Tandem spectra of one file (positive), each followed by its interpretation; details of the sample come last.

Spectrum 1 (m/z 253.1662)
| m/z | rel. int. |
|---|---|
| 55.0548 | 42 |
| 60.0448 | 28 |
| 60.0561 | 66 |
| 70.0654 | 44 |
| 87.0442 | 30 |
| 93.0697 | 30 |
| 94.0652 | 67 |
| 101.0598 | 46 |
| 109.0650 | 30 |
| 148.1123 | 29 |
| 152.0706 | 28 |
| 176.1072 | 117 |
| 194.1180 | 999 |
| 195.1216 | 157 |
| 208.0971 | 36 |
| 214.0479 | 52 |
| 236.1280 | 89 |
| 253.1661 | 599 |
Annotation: Ion formula probably C12H21N4O2+. tR 144 s.
Peak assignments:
  253.1661 = C12H21N4O2+ precursor
  194.1180 = C11H16NO2+ loss of CH5N3
  176.1072 = C11H14NO+ loss of CH7N3O
  101.0598 = C5H9O2+
  94.0652 = C6H8N+
  70.0654 = C4H8N+
  55.0548 = C4H7+

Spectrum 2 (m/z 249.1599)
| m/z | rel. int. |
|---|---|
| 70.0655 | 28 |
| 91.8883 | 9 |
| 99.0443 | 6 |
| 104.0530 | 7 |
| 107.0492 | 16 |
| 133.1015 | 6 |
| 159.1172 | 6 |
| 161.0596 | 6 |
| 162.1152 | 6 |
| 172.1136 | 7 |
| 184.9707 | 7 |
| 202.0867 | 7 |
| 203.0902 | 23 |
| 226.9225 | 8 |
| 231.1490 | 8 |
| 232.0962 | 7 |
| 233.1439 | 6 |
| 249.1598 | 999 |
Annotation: Likely formula C14H20N2O2 ([M+H]+, ion C14H21N2O2+). tR 135 s.
Peak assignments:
  249.1598 = C14H21N2O2+ precursor
  231.1490 = C14H19N2O+ loss of H2O
  162.1152 = C10H14N2+•
  161.0596 = C10H9O2+ loss of C4H12N2
  159.1172 = C12H15+ loss of C2H6N2O2
  133.1015 = C10H13+
  107.0492 = C7H7O+
  99.0443 = C5H7O2+
  70.0655 = C4H8N+

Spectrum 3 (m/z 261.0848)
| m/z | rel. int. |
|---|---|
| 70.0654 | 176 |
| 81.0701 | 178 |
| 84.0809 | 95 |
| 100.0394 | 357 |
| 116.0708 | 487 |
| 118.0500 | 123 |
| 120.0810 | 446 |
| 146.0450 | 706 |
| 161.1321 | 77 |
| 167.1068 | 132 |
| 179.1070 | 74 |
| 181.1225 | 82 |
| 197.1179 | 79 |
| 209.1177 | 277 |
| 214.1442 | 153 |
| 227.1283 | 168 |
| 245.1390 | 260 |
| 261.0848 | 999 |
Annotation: Likely formula C11H14N2O4 ([M+Na]+, ion C11H14N2NaO4+). tR 141 s.
Possible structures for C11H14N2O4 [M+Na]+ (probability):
  Falimint, CCCOc1ccc([N+](=O)[O-])cc1NC(C)=O (10%)
  not listed (90%)
Peak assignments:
  261.0848 = C11H14N2NaO4+ precursor
  146.0450 = C5H8NO4+
  120.0810 = C8H10N+
  118.0500 = C4H8NO3+
  116.0708 = C5H10NO2+
  100.0394 = C4H6NO2+
  84.0809 = C5H10N+
  81.0701 = C6H9+
  70.0654 = C4H8N+

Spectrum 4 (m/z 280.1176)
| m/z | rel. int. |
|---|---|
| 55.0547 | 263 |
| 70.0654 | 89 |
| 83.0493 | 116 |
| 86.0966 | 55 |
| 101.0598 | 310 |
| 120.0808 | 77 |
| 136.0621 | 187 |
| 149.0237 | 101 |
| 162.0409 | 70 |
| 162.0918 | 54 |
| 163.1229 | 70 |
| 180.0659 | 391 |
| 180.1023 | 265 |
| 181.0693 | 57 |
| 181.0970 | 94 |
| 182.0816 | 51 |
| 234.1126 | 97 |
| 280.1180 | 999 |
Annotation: Ion formula probably C14H18NO5+. The call may need more than this one scan. tR 59 s.
Peak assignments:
  280.1180 = C14H18NO5+ precursor
  234.1126 = C13H16NO3+ loss of CH2O2
  182.0816 = C9H12NO3+ loss of C5H6O2
  180.1023 = C10H14NO2+
  180.0659 = C9H10NO3+
  162.0918 = C10H12NO+
  149.0237 = C8H5O3+
  120.0808 = C8H10N+
  101.0598 = C5H9O2+
  86.0966 = C5H12N+
  83.0493 = C5H7O+
  70.0654 = C4H8N+
  55.0547 = C4H7+

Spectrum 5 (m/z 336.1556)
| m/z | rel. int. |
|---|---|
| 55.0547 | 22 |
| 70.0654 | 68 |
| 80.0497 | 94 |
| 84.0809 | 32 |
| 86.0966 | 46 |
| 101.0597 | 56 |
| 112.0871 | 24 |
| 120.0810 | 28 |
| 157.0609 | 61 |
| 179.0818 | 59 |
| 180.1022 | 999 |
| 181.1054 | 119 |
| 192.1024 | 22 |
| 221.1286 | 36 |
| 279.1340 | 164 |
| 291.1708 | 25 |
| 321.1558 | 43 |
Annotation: Tentative formulas, best first: C16H22N3O5+, score 0.73. Top candidate: [M+H]+ of C16H21N3O5. Under C16H22N3O5+: assigned ions: 279.1340 C14H19N2O4+, 180.1022 C10H14NO2+, 179.0818 C9H11N2O2+, 157.0609 C6H9N2O3+, 101.0597 C5H9O2+, 86.0966 C5H12N+, 80.0497 C5H6N+, 70.0654 C4H8N+. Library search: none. tR 135 s.

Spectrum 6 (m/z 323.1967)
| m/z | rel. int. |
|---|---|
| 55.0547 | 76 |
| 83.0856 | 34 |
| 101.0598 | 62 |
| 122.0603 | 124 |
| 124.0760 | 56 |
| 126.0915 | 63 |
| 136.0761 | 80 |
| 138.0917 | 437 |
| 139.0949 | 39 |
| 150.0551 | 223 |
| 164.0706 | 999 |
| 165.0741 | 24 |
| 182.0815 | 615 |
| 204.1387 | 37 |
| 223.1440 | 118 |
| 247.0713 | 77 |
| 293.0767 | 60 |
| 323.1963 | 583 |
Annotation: Tentative formulas, best first: C17H27N2O4+, score 0.60. Under C17H27N2O4+: peaks explained: 223.1440 C12H19N2O2+, 182.0815 C9H12NO3+, 164.0706 C9H10NO2+, 150.0551 C8H8NO2+, 138.0917 C8H12NO+, 136.0761 C8H10NO+, 126.0915 C7H12NO+, 124.0760 C7H10NO+, 122.0603 C7H8NO+, 101.0598 C5H9O2+, 55.0547 C4H7+. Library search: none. tR 160 s.

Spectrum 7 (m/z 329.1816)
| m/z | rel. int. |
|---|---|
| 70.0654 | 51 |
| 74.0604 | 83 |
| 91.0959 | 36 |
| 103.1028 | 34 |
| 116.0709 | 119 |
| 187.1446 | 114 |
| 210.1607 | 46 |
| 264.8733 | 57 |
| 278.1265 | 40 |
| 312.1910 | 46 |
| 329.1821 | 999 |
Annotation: Ion formula probably C14H25N4O5+. A better scan would help confirm this. tR 98 s.
Possible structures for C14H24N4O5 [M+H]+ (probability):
  CC(N)C(=O)NC(C)C(=O)NC(C)C(=O)N1CCCC1C(=O)O (10%)
  Asn-Val-Pro, CC(C)C(NC(=O)C(N)CC(N)=O)C(=O)N1CCCC1C(=O)O (8%)
  not listed (82%)
Peak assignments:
  329.1821 = C14H25N4O5+ precursor
  278.1265 = C14H18N2O4+•
  210.1607 = C11H20N3O+
  187.1446 = C9H19N2O2+
  116.0709 = C5H10NO2+
  74.0604 = C3H8NO+
  70.0654 = C4H8N+

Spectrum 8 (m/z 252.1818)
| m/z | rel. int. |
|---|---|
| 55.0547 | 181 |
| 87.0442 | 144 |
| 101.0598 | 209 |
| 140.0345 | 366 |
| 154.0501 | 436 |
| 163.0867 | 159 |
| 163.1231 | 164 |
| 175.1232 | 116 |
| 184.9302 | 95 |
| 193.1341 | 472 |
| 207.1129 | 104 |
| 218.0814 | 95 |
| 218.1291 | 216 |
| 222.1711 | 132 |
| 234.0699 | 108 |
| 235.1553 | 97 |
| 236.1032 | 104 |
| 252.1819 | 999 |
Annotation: Ion formula probably C12H22N5O+. tR 73 s.

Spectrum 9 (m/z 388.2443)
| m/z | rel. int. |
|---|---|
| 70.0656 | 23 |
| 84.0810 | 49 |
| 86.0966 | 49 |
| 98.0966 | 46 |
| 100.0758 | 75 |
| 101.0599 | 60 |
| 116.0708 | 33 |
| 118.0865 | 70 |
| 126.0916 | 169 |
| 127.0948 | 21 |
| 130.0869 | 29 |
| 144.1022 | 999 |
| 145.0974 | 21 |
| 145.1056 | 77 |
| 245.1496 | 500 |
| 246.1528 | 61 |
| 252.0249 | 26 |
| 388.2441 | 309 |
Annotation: Ion formula probably C18H34N3O6+. The call may need more than this one scan. tR 120 s.
Peak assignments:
  388.2441 = C18H34N3O6+ precursor
  245.1496 = C11H21N2O4+
  144.1022 = C7H14NO2+
  126.0916 = C7H12NO+
  118.0865 = C5H12NO2+
  101.0599 = C5H9O2+
  100.0758 = C5H10NO+
  98.0966 = C6H12N+
  86.0966 = C5H12N+
  84.0810 = C5H10N+

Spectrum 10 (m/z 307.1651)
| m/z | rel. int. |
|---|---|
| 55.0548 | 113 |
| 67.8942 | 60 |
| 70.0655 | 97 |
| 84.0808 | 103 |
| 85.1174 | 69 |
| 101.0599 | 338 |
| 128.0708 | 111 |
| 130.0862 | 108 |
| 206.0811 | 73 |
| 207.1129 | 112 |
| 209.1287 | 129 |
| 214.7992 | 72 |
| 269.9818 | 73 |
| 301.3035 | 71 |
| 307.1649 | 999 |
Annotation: Ion formula probably C16H23N2O4+. Another ion of the same compound would help confirm this. tR 91 s.
Peak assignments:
  307.1649 = C16H23N2O4+ precursor
  209.1287 = C11H17N2O2+ loss of C5H6O2
  207.1129 = C11H15N2O2+
  206.0811 = C11H12NO3+
  130.0862 = C6H12NO2+
  128.0708 = C6H10NO2+
  101.0599 = C5H9O2+
  84.0808 = C5H10N+
  70.0655 = C4H8N+
  55.0548 = C4H7+

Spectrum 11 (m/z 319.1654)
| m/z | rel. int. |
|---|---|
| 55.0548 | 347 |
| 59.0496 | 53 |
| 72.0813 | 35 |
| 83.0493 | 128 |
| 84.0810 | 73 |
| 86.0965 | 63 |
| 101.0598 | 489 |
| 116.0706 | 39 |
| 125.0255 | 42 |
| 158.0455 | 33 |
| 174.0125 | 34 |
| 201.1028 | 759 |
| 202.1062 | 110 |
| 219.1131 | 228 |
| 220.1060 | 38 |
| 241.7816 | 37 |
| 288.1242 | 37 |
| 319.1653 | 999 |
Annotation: Ion formula probably C17H23N2O4+. A better scan would help confirm this. tR 68 s.
Peak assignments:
  319.1653 = C17H23N2O4+ precursor
  288.1242 = C16H18NO4+ loss of CH5N
  219.1131 = C12H15N2O2+
  201.1028 = C12H13N2O+
  158.0455 = C6H8NO4+
  116.0706 = C5H10NO2+
  101.0598 = C5H9O2+
  86.0965 = C5H12N+
  84.0810 = C5H10N+
  83.0493 = C5H7O+
  72.0813 = C4H10N+
  59.0496 = C3H7O+
  55.0548 = C4H7+

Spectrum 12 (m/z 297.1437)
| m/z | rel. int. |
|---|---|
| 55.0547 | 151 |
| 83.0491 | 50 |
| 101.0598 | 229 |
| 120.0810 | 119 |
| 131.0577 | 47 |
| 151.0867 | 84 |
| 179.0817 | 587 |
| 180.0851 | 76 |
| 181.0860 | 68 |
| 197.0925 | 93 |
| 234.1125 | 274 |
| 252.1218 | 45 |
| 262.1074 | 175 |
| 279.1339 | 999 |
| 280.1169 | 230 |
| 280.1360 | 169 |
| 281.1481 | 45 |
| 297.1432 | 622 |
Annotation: Ion formula probably C14H21N2O5+. Another ion of the same compound would help confirm this. tR 38 s.
Peak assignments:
  297.1432 = C14H21N2O5+ precursor
  279.1339 = C14H19N2O4+ loss of H2O
  262.1074 = C14H16NO4+ loss of H2O + NH3
  234.1125 = C13H16NO3+ loss of CH5NO2
  197.0925 = C9H13N2O3+
  179.0817 = C9H11N2O2+
  151.0867 = C8H11N2O+
  120.0810 = C8H10N+
  101.0598 = C5H9O2+
  83.0491 = C5H7O+
  55.0547 = C4H7+

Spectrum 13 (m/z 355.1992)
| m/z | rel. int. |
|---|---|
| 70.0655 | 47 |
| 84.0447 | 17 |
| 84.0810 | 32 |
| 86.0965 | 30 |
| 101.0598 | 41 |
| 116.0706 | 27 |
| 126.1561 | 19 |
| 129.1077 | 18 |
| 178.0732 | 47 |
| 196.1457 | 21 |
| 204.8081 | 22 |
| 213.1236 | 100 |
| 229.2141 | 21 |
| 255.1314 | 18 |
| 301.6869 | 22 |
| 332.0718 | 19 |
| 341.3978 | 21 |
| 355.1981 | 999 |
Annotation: Low-mass fragments fit 116.0706 C5H10NO2+, 101.0598 C5H9O2+, 86.0965 C5H12N+, 84.0810 C5H10N+, 84.0447 C4H6NO+, 70.0655 C4H8N+. Often a marker: 86.0965 (leucine or isoleucine immonium), 84.0810 (lysine or pipecolate immonium), 84.0447 (glutamate or glutamine fragment); isomers are possible. No formula scored well. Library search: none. tR 115 s.

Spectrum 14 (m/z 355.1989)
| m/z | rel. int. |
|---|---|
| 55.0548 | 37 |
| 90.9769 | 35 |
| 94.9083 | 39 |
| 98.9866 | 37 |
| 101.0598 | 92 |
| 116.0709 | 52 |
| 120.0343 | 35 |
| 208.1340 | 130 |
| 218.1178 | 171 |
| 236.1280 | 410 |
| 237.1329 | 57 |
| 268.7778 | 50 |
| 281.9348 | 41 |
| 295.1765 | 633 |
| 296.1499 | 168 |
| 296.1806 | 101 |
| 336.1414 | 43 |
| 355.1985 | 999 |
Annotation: Low-mass fragments fit 116.0709 C5H10NO2+, 101.0598 C5H9O2+, 55.0548 C4H7+. No formula scored well. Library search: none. tR 76 s.

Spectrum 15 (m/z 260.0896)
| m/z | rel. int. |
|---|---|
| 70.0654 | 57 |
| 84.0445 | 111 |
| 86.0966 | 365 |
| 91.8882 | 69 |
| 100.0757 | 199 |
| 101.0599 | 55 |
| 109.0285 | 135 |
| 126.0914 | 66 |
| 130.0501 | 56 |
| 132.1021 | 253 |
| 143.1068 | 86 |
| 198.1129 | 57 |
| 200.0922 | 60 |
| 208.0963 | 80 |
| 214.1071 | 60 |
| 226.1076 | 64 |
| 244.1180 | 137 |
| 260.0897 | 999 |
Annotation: Likely formula C12H15NO4 ([M+Na]+, ion C12H15NNaO4+). Another ion of the same compound would help confirm this. tR 74 s.
Peak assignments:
  260.0897 = C12H15NNaO4+ precursor
  208.0963 = C11H14NO3+ loss of CHNaO
  200.0922 = C9H14NO4+ loss of C3HNa
  130.0501 = C5H8NO3+
  126.0914 = C7H12NO+
  109.0285 = C6H5O2+
  101.0599 = C5H9O2+
  100.0757 = C5H10NO+
  86.0966 = C5H12N+
  84.0445 = C4H6NO+
  70.0654 = C4H8N+

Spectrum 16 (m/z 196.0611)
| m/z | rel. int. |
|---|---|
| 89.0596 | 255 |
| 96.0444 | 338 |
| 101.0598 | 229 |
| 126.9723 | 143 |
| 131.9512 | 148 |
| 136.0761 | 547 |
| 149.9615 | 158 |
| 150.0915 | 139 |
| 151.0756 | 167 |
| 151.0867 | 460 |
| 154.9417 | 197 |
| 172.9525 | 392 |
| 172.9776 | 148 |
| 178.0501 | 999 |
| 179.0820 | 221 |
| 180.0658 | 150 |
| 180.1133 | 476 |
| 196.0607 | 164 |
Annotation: Likely formula C9H9NO4 ([M+H]+, ion C9H10NO4+). tR 61 s.

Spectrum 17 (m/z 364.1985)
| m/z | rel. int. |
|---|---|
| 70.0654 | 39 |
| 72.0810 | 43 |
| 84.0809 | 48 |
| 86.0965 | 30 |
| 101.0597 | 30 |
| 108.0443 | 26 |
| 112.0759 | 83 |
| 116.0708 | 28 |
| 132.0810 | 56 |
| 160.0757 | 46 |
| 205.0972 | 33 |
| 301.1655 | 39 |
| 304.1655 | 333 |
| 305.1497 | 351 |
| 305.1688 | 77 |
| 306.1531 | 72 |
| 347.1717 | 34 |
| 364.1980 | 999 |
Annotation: Low-mass fragments fit 132.0810 C9H10N+, 116.0708 C5H10NO2+, 112.0759 C6H10NO+, 108.0443 C6H6NO+, 101.0597 C5H9O2+, 86.0965 C5H12N+, 84.0809 C5H10N+, 72.0810 C4H10N+, 70.0654 C4H8N+. No formula scored well. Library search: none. tR 148 s.

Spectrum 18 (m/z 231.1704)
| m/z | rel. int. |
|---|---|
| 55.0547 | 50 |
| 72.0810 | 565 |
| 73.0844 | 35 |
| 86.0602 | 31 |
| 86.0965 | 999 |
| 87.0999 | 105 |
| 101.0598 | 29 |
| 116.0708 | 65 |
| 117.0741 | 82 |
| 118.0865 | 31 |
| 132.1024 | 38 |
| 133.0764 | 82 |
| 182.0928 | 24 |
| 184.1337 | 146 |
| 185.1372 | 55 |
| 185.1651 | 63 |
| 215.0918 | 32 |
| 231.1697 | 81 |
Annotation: [M+H]+ of C11H22N2O3; a weak lead is ValylIsoleucine, CCC(C)C(NC(=O)C(N)C(C)C)C(=O)O or something close to it. tR 57 s.
Peak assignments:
  231.1697 = C11H23N2O3+ precursor
  185.1651 = C10H21N2O+ loss of CH2O2
  184.1337 = C10H18NO2+ loss of CH5NO
  133.0764 = C8H9N2+ loss of C3H14O3
  116.0708 = C5H10NO2+
  86.0965 = C5H12N+
  72.0810 = C4H10N+
  55.0547 = C4H7+

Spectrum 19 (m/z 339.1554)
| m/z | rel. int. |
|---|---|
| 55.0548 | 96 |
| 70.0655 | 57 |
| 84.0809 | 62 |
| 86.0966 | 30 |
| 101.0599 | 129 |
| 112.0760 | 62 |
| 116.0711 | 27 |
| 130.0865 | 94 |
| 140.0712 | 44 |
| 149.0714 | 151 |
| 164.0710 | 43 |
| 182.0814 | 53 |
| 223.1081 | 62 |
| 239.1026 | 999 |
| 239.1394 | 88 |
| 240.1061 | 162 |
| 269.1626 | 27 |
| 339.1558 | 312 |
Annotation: Ion formula probably C16H23N2O6+. Another ion of the same compound would help confirm this. tR 116 s.
Peak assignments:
  339.1558 = C16H23N2O6+ precursor
  239.1394 = C12H19N2O3+
  239.1026 = C11H15N2O4+
  223.1081 = C11H15N2O3+
  182.0814 = C9H12NO3+
  164.0710 = C9H10NO2+
  149.0714 = C8H9N2O+
  140.0712 = C7H10NO2+
  130.0865 = C6H12NO2+
  112.0760 = C6H10NO+
  101.0599 = C5H9O2+
  84.0809 = C5H10N+
  70.0655 = C4H8N+
  55.0548 = C4H7+

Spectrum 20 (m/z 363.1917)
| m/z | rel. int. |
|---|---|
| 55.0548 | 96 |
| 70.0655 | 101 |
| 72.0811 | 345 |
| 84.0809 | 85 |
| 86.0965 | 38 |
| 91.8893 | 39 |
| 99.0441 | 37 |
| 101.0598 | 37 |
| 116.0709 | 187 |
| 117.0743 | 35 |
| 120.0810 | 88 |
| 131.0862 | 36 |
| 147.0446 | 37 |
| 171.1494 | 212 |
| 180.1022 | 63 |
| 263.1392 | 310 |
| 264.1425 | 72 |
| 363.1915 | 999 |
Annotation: Likely formula C19H26N2O5 ([M+H]+, ion C19H27N2O5+). Class: Carboxylic acids and derivatives. tR 159 s.
Possible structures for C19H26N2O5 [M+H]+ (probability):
  CC(C)(C)OC(=O)NC(Cc1ccccc1)C(=O)N1CCCC1C(=O)O (44%)
  not listed (56%)
Peak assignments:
  363.1915 = C19H27N2O5+ precursor
  263.1392 = C14H19N2O3+
  180.1022 = C10H14NO2+
  171.1494 = C9H19N2O+
  147.0446 = C9H7O2+
  131.0862 = C10H11+
  120.0810 = C8H10N+
  116.0709 = C5H10NO2+
  101.0598 = C5H9O2+
  99.0441 = C5H7O2+
  86.0965 = C5H12N+
  84.0809 = C5H10N+
  72.0811 = C4H10N+
  70.0655 = C4H8N+
  55.0548 = C4H7+

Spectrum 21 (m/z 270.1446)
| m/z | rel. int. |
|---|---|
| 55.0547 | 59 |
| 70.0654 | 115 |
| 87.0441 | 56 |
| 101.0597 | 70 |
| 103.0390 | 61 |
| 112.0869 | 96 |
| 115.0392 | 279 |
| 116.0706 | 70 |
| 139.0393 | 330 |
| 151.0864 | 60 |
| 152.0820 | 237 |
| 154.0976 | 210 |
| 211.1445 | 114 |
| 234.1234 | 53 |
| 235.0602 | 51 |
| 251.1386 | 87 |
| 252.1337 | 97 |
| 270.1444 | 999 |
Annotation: Ion formula probably C12H20N3O4+. A better scan would help confirm this. tR 50 s.
Peak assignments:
  270.1444 = C12H20N3O4+ precursor
  252.1337 = C12H18N3O3+ loss of H2O
  234.1234 = C12H16N3O2+ loss of 2 H2O
  211.1445 = C11H19N2O2+ loss of CHNO2
  154.0976 = C7H12N3O+
  152.0820 = C7H10N3O+
  151.0864 = C8H11N2O+
  139.0393 = C7H7O3+
  116.0706 = C5H10NO2+
  115.0392 = C5H7O3+
  112.0869 = C5H10N3+
  103.0390 = C4H7O3+
  101.0597 = C5H9O2+
  87.0441 = C4H7O2+
  70.0654 = C4H8N+
  55.0547 = C4H7+

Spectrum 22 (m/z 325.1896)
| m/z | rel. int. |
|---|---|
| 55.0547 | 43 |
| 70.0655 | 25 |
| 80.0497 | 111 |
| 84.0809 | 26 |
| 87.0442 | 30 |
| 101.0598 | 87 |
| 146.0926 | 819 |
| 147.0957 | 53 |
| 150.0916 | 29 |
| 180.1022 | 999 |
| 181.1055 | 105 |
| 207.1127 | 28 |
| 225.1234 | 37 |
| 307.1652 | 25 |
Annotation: Low-mass fragments fit 146.0926 C5H12N3O2+, 101.0598 C5H9O2+, 80.0497 C5H6N+. No formula scored well. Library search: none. tR 149 s.

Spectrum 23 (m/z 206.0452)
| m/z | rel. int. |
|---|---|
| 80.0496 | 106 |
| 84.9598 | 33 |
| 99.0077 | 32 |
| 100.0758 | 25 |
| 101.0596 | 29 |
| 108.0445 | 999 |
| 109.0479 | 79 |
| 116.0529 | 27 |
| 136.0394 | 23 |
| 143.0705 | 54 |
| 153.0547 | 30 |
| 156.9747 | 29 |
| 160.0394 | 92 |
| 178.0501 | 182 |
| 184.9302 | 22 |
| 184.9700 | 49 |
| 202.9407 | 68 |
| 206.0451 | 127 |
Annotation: Ion formula probably C10H8NO4+. tR 41 s.
Possible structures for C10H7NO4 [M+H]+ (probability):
  N#CCC12C=CC(O1)C1C(=O)OC(=O)C12 (5%)
  7-amino-1,6-benzodioxocine-2,5-dione, Nc1cccc2c1OC(=O)C=CC(=O)O2 (5%)
  not listed (90%)
Peak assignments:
  206.0451 = C10H8NO4+ precursor
  178.0501 = C9H8NO3+ loss of CO
  160.0394 = C9H6NO2+ loss of CH2O2
  108.0445 = C6H6NO+ loss of C4H2O3

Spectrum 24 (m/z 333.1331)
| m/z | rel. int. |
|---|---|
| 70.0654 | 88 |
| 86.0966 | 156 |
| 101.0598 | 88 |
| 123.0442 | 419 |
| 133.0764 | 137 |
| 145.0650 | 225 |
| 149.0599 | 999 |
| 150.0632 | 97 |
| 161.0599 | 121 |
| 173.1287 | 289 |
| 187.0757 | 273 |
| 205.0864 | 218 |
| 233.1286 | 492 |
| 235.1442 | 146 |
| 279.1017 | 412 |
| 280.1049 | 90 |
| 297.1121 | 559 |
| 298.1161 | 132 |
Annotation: Mass differences fit 2 H2O to 297.1121, 3 H2O to 279.1017, C6H10O4 to 187.0757. Low-mass fragments fit 173.1287 C8H17N2O2+, 133.0764 C8H9N2+, 123.0442 C7H7O2+, 101.0598 C5H9O2+, 86.0966 C5H12N+, 70.0654 C4H8N+. Often a marker: 86.0966 (leucine or isoleucine immonium); isomers are possible. No formula scored well. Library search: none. tR 156 s.

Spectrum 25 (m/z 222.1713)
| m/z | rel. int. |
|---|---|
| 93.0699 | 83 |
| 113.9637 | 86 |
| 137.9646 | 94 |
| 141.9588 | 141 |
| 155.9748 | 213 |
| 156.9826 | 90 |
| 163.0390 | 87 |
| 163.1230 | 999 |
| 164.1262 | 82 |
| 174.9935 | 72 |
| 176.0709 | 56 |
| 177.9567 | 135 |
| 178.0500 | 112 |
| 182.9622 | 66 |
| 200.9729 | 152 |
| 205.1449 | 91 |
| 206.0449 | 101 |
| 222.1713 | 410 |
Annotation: Likely formula C11H19N5 ([M+H]+, ion C11H20N5+). tR 115 s.
Peak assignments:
  222.1713 = C11H20N5+ precursor
  205.1449 = C11H17N4+ loss of NH3
  163.1230 = C10H15N2+ loss of CH5N3
  93.0699 = C7H9+
